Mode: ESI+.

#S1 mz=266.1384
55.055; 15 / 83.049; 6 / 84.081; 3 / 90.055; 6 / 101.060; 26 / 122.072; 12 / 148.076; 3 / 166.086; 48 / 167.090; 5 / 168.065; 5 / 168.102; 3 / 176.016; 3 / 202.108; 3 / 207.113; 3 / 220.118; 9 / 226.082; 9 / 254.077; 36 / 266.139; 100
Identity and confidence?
Tentative composition C14H20NO4+. RT 36 s.
Assigned peaks: 55.055 C4H7+; 83.049 C5H7O+; 84.081 C5H10N+; 90.055 C3H8NO2+; 101.060 C5H9O2+; 148.076 C9H10NO+; 166.086 C9H12NO2+; 168.065 C8H10NO3+; 168.102 C9H14NO2+; 202.108 C9H16NO4+; 266.139 precursor

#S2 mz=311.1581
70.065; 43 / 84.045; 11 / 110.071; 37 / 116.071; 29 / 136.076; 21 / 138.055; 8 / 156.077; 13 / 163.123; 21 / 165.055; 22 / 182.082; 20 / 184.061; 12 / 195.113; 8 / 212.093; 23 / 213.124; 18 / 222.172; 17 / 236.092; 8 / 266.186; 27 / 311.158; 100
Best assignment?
Tentative composition C13H24N2NaO5+. This ion alone may not settle the call. RT 37 s.
Assigned peaks: 70.065 C4H8N+; 84.045 C4H6NO+; 116.071 C5H10NO2+; 136.076 C8H10NO+; 138.055 C7H8NO2+; 163.123 C10H15N2+; 165.055 C9H9O3+; 182.082 C9H12NO3+; 184.061 C8H10NO4+; 195.113 C10H15N2O2+; 213.124 C10H17N2O3+; 311.158 precursor

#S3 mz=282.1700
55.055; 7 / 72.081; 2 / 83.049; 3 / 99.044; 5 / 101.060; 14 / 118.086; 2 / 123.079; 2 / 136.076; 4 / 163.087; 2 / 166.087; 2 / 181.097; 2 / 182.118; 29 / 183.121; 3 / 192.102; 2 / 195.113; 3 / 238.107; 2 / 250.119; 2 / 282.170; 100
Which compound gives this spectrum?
Tentative composition C15H24NO4+. The call may need more than this one scan. RT 39 s.
Assigned peaks: 55.055 C4H7+; 83.049 C5H7O+; 99.044 C5H7O2+; 101.060 C5H9O2+; 166.087 C9H12NO2+; 182.118 C10H16NO2+; 192.102 C11H14NO2+; 238.107 C12H16NO4+; 282.170 precursor

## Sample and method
Organism: Homo sapiens
Acquired on: Q Exactive
Study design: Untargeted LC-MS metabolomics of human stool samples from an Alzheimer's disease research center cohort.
Material: stool
Title: U19 Stanford ADRC Samples
Accession: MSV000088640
